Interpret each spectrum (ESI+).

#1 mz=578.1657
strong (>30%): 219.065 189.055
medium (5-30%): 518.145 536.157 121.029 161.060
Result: Formula: undetermined. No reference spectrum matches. Observed at 3.2 min.

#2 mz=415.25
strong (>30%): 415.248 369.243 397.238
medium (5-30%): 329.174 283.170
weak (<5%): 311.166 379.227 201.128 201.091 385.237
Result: Formula: undetermined. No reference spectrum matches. Observed at 3.3 min.

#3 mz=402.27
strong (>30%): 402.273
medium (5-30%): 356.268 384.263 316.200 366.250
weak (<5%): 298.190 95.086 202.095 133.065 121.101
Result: Low-mass fragments fit 121.101 C9H13+, 95.086 C7H11+. Formula: undetermined. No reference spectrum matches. Observed at 3.5 min.

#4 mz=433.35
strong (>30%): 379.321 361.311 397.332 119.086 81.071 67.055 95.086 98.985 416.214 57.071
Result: Low-mass fragments fit 119.086 C9H11+. Formula: undetermined. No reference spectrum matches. Observed at 4.0 min.

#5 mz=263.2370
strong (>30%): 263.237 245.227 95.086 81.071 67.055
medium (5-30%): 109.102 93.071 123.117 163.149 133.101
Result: Low-mass fragments fit 163.149 C12H19+, 133.101 C10H13+, 123.117 C9H15+, 109.102 C8H13+, 95.086 C7H11+, 93.071 C7H9+. Formula: undetermined. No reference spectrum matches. Observed at 4.7 min.

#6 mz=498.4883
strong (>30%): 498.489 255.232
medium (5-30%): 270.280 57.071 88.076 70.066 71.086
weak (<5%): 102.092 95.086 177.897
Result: Low-mass fragments fit 102.092 C5H12NO+, 88.076 C4H10NO+. Formula: undetermined. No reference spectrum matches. Observed at 5.9 min.

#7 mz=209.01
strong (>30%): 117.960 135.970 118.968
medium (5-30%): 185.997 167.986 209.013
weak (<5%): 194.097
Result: Reads as inorganic or metal-containing ion. (p = 0.80). Observed at 6.4 min.

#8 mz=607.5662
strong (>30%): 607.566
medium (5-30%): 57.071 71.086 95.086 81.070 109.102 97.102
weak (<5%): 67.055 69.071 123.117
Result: Low-mass fragments fit 123.117 C9H15+, 109.102 C8H13+, 97.102 C7H13+, 95.086 C7H11+, 81.070 C6H9+. Formula: undetermined. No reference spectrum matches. Observed at 7.4 min.

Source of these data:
Species: Botrytis cinerea
Mass spectrometer: Q Exactive Plus
Preparation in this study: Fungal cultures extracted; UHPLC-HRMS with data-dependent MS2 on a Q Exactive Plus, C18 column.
Method: UHPLC-HRMS ddMS2 C18 Q Exactive Plus
Data set: environmental fungi dataset 01
Accession: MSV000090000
